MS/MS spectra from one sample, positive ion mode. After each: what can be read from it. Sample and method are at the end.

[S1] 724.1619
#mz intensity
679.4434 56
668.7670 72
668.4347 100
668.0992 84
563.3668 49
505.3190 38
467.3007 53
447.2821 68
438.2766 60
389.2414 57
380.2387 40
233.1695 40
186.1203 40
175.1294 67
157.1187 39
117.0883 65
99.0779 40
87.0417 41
Mass differences fit C4H8 to 668.0992. Formula: undetermined. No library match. Retention 641 s.

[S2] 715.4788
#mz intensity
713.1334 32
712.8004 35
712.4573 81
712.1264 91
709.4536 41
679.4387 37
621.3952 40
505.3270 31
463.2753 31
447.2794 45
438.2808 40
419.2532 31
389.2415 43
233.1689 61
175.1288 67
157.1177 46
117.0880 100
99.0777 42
Formula: undetermined. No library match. Retention 642 s.

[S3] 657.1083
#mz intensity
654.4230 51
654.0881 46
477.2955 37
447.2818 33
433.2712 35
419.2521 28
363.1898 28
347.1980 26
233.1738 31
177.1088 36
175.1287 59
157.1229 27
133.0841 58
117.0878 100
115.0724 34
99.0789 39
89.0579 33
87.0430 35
Fragments with one fitting formula: 89.0579 C4H9O2+, 87.0430 C4H7O2+. Possible markers: 89.0579 (polyethylene glycol unit). Formula: undetermined. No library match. Retention 604 s.

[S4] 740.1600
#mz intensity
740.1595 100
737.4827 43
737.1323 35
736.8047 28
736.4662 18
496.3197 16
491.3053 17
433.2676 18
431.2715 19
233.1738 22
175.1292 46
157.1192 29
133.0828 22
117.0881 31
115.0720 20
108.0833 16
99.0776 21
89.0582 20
Fragments with one fitting formula: 89.0582 C4H9O2+. Possible markers: 89.0582 (polyethylene glycol unit). Formula: undetermined. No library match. Retention 622 s.

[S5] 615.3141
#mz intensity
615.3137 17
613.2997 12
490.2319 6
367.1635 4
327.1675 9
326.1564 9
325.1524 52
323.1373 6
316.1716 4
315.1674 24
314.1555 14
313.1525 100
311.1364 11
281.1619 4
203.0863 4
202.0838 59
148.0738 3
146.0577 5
[M+Na]+ of C33H44N4O6; best candidate, uncertain: Urobilinogen, CCC1=C(C)C(Cc2[nH]c(Cc3[nH]c(CC4NC(=O)C(C)=C4CC)c(C)c3CCC(=O)O)c(CCC(=O)O)c2C)NC1=O. Estimated probability 0.56. Retention 361 s.
Possible structures for C33H44N4O6 [M+Na]+ (probability): Urobilinogen, CCC1=C(C)C(Cc2[nH]c(Cc3[nH]c(CC4NC(=O)C(C)=C4CC)c(C)c3CCC(=O)O)c(CCC(=O)O)c2C)NC1=O (56%); CCC1=C(C)C(Cc2[nH]c(Cc3[nH]c(CC4NC(=O)C(CC)=C4C)c(C)c3CCC(=O)O)c(CCC(=O)O)c2C)NC1=O (16%); something else (28%)

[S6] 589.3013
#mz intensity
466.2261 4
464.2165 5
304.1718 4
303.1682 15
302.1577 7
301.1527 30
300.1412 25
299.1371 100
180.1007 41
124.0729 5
Tentatively C=CC1=C(C)C(Cc2[nH]c(Cc3[nH]c(C=C4NC(=O)C(C)=C4CC)c(C)c3CCC(=O)O)c(CCC(=O)O)c2C)NC1=O or a related isomer (C33H40N4O6, [M+H]+). Estimated probability 0.51. Retention 438 s.
Peaks: 466.2261 C27H32NO6+

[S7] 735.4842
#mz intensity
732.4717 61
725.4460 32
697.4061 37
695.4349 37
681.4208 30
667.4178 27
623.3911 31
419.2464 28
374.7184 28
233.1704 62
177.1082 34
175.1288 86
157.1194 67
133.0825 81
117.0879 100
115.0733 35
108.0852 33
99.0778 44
Mass differences fit C5H8 to 667.4178. Formula: undetermined. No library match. Retention 606 s.

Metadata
Organism: Rattus norvegicus
Mass spectrometer: impact
This injection: method: C18 reversed-phase UHPLC, positive mode, Bruker maXis Impact; material: cecal content
